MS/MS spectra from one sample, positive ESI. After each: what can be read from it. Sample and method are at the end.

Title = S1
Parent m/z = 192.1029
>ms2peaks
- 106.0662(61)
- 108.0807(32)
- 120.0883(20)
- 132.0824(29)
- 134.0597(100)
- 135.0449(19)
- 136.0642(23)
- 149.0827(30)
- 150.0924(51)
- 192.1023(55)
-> Tentative composition C11H14NO2+. Observed at 3.1 min.

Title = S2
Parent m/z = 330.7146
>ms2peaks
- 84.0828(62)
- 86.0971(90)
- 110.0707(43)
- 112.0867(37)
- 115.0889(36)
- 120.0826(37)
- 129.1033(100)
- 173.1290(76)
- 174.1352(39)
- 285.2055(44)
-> Fragments with one fitting formula: 110.0707 C5H8N3+, 86.0971 C5H12N+. No confident formula. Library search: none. Observed at 3.4 min.

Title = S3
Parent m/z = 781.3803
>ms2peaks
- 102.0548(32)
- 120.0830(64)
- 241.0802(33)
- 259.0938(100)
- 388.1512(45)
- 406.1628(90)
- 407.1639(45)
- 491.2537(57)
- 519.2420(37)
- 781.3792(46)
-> Fragments with one fitting formula: 102.0548 C4H8NO2+. No confident formula. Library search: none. Observed at 4.4 min.

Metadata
Organism listed for the study: Pseudomonas aeruginosa group
MS platform: maXis
Study design: Sputum samples from people with cystic fibrosis, healthy controls and a control group were grown in artificial media mimicking the CF lung at different pH values. The design tests how medium pH affects the metabolome of the resulting cultures. Raw sputum samples are also included.
Health: cystic fibrosis
Material: sputum (uncultured)
Title: WinCF pH Experiments
MassIVE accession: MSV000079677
